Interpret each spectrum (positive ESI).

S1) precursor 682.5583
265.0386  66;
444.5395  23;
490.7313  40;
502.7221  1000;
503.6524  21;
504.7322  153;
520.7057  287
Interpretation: Likely inorganic or metal-containing ion. A better scan would help confirm this. Retention 53.3 min.

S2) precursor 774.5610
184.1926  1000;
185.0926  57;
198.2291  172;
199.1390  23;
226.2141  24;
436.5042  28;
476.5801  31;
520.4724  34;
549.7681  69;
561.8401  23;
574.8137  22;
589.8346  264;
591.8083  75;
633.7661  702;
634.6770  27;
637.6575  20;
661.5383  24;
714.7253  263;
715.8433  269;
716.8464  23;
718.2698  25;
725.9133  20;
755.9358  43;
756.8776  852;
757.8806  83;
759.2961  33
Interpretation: Ion formula probably C42H81NO9P+. Some main peaks are unassigned, so the spectrum may be mixed. Retention 53.3 min.

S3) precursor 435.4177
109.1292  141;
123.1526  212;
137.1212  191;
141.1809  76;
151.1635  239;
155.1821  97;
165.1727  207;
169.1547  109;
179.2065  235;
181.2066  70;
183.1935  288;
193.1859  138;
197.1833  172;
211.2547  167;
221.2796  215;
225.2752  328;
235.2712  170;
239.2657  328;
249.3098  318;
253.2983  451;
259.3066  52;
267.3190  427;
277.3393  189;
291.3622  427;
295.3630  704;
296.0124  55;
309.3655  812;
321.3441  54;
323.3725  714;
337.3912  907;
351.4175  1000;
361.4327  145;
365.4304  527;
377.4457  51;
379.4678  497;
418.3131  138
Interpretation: The ion is C29H55O2+. A better scan would help confirm this. Some main peaks are unassigned, so the spectrum may be mixed. Retention 53.4 min.

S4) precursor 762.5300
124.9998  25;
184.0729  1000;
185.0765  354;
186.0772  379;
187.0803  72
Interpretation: Likely formula C40H76NO10P ([M+H]+, ion C40H77NO10P+). Class: Glycerophospholipids. Retention 53.5 min.
Peaks: 184.0729 = C5H15NO4P+

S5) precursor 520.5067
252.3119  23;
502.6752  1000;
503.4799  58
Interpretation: The ion is C34H66NO2+. Some main peaks are unassigned, so the spectrum may be mixed. Retention 53.6 min.

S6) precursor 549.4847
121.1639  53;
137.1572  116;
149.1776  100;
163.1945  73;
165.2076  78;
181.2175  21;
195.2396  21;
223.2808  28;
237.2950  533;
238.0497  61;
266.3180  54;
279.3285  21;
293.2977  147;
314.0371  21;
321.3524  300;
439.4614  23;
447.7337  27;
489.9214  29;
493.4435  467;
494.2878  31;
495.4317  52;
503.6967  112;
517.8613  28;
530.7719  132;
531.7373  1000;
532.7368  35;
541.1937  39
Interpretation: The ion is C35H65O4+. A better scan would help confirm this. Retention 53.6 min.

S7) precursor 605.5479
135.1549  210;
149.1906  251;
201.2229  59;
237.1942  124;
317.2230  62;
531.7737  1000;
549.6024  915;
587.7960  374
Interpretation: The ion is C39H73O4+. A better scan would help confirm this. Retention 53.6 min.

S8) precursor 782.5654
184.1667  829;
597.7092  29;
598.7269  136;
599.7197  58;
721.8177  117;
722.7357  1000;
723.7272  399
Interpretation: Ion formula probably C44H81NO8P+. Some main peaks are unassigned, so the spectrum may be mixed. Retention 53.9 min.

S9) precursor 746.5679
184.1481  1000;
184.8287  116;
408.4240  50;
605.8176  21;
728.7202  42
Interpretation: Ion formula probably C41H81NO8P+. Some main peaks are unassigned, so the spectrum may be mixed. Retention 53.9 min.

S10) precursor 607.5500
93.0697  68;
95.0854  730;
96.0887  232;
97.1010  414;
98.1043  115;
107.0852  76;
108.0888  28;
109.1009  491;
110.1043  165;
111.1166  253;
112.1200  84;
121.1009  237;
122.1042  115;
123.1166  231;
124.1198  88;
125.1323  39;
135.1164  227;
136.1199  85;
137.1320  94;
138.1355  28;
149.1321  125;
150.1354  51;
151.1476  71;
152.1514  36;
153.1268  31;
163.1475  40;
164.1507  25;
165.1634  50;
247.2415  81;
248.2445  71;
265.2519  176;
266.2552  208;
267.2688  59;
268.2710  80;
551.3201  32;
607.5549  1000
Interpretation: Low-mass fragments fit 165.1634 C12H21+, 163.1475 C12H19+, 151.1476 C11H19+, 149.1321 C11H17+, 137.1320 C10H17+, 135.1164 C10H15+, 125.1323 C9H17+, 123.1166 C9H15+, 121.1009 C9H13+, 111.1166 C8H15+, 109.1009 C8H13+, 107.0852 C8H11+, 97.1010 C7H13+, 95.0854 C7H11+, 93.0697 C7H9+. No formula scored well. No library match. Retention 53.9 min.

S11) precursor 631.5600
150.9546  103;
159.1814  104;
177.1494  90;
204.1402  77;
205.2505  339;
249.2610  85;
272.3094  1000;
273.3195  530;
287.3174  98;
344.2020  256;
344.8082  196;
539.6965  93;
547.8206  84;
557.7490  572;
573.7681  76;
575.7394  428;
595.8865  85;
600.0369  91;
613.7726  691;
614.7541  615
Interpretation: Ion formula probably C41H75O4+. A better scan would help confirm this. Some main peaks are unassigned, so the spectrum may be mixed. Retention 54.0 min.

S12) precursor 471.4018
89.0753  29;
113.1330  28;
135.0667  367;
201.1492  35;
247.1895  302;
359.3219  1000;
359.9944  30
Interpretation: The ion is C28H55O5+. A better scan would help confirm this. Some main peaks are unassigned, so the spectrum may be mixed. Retention 54.1 min.

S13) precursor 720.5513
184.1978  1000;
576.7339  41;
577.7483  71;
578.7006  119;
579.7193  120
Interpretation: Ion formula probably C39H79NO8P+. Some main peaks are unassigned, so the spectrum may be mixed. Retention 54.3 min.

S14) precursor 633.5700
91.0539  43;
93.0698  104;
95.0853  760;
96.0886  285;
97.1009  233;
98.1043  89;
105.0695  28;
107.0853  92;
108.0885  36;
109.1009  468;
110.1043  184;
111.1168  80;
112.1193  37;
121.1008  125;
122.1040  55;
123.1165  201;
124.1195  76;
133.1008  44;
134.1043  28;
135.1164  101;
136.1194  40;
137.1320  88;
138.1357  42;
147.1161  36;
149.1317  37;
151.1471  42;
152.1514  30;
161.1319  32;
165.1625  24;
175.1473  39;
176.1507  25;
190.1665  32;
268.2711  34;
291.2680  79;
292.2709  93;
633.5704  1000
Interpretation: Low-mass fragments fit 151.1471 C11H19+, 137.1320 C10H17+, 135.1164 C10H15+, 133.1008 C10H13+, 123.1165 C9H15+, 121.1008 C9H13+, 111.1168 C8H15+, 109.1009 C8H13+, 107.0853 C8H11+, 97.1009 C7H13+, 95.0853 C7H11+, 93.0698 C7H9+, 91.0539 C7H7+. No formula scored well. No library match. Retention 54.5 min.

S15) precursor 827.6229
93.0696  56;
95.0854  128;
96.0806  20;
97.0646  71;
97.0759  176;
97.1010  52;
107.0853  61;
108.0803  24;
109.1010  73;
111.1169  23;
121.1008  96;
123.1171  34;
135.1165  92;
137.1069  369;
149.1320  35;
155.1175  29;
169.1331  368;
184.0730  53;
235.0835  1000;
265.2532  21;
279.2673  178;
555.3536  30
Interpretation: Ion formula probably C46H88N2O8P+. Retention 54.6 min.
Peaks: 93.0696 = C7H9+; 95.0854 = C7H11+; 97.0646 = C6H9O+; 97.0759 = C5H9N2+; 97.1010 = C7H13+; 107.0853 = C8H11+; 109.1010 = C8H13+; 121.1008 = C9H13+; 135.1165 = C10H15+; 137.1069 = C8H13N2+; 169.1331 = C9H17N2O+; 184.0730 = C5H15NO4P+; 235.0835 = C8H16N2O4P+; 279.2673 = C19H35O+

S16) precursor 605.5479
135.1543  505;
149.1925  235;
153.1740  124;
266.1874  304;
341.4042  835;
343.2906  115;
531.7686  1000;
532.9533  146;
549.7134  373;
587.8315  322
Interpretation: The ion is C39H73O4+. A better scan would help confirm this. Retention 54.7 min.

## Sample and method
Species: Homo sapiens
Acquired on: LTQ Orbitrap Velos
Preparation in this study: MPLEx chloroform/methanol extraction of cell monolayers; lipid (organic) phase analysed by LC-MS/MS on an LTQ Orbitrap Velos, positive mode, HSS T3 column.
Run details: method: lipidomics LC-MS/MS positive mode, HSS T3 column, LTQ Orbitrap Velos; treatment: icMERS-CoV infection; time: 36 h; material: primary human airway epithelial cells
Title: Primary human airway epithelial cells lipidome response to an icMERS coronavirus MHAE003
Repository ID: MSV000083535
